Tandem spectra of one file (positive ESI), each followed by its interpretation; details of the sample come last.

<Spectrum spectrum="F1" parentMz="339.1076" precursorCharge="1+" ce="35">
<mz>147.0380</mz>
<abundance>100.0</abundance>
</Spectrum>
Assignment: Likely siloxane background ion. This scan alone may not settle the call. Estimated probability 0.93. Observed at 18.5 min.

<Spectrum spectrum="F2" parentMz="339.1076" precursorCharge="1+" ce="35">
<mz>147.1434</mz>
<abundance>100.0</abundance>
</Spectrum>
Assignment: Likely siloxane background ion. This scan alone may not settle the call. Estimated probability 0.93. Observed at 18.6 min.

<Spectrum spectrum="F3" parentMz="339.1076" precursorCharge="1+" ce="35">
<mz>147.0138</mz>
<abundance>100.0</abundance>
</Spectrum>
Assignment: Likely siloxane background ion. This scan alone may not settle the call. Estimated probability 0.93. Observed at 18.6 min.

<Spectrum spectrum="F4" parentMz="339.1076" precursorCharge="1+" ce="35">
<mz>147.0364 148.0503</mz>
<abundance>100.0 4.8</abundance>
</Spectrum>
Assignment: Likely siloxane background ion. This scan alone may not settle the call. Estimated probability 0.93. Observed at 18.6 min.

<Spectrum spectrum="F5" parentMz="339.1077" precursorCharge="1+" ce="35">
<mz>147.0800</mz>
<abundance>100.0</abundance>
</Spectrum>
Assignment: Likely siloxane background ion. This scan alone may not settle the call. Estimated probability 0.93. Observed at 18.6 min.

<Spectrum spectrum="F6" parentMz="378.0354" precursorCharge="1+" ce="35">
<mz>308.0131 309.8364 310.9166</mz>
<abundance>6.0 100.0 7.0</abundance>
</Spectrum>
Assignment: Likely inorganic or metal-containing ion. This scan alone may not settle the call. Estimated probability 0.78. Observed at 18.6 min.

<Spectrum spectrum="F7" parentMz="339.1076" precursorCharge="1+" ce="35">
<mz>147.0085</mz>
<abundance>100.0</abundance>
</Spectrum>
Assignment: Likely siloxane background ion. This scan alone may not settle the call. Estimated probability 0.93. Observed at 18.6 min.

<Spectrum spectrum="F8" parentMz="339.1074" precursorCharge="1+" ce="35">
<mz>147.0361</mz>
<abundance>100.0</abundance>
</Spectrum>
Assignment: Likely siloxane background ion. This scan alone may not settle the call. Estimated probability 0.93. Observed at 18.7 min.

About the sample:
Listed for the study as a whole: Jatropha curcas, blank sample
Acquired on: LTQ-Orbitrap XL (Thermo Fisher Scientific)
Sample metadata: isolate: KDRI2022_SE15_JC0003; dev stage: stage 3; organism: Jatropha curcas; tissue: fruit
Dataset: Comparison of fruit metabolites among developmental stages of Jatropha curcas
